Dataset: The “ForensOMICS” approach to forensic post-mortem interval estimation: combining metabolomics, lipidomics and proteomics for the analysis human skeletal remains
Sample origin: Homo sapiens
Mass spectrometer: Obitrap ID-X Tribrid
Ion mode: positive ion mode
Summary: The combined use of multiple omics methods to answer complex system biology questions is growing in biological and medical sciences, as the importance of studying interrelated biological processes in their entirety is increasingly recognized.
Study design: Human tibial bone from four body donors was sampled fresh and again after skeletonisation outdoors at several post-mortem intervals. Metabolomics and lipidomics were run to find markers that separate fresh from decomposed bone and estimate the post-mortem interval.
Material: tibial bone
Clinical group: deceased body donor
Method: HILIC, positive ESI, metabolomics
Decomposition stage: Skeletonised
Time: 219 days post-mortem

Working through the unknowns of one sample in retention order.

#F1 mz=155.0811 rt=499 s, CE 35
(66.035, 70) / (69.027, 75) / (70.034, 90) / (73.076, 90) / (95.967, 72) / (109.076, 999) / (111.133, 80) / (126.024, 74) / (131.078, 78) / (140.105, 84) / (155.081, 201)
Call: Neutral losses: CH2O2 to 109.076. Ion C7H11N2O2+, likely [M+H]+ of C7H10N2O2; structure open. (p = 0.82).
Possible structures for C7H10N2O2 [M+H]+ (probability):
2-(4,5-dimethylpyrazol-1-yl)acetic acid, Cc1cnn(CC(=O)O)c1C, p=0.08
2-(3,5-dimethylpyrazol-1-yl)acetic acid, Cc1cc(C)n(CC(=O)O)n1, p=0.05
2-(1,5-dimethylimidazol-2-yl)acetic acid, Cc1cnc(CC(=O)O)n1C, p=0.03
not listed, p=0.84

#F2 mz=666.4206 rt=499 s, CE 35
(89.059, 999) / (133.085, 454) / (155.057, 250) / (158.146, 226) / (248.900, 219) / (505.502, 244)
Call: Formula: undetermined. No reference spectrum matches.

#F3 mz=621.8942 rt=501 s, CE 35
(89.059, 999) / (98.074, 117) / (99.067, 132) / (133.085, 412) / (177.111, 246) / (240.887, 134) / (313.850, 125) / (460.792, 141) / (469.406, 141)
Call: Formula: undetermined. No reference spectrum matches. The spectrum may be mixed.
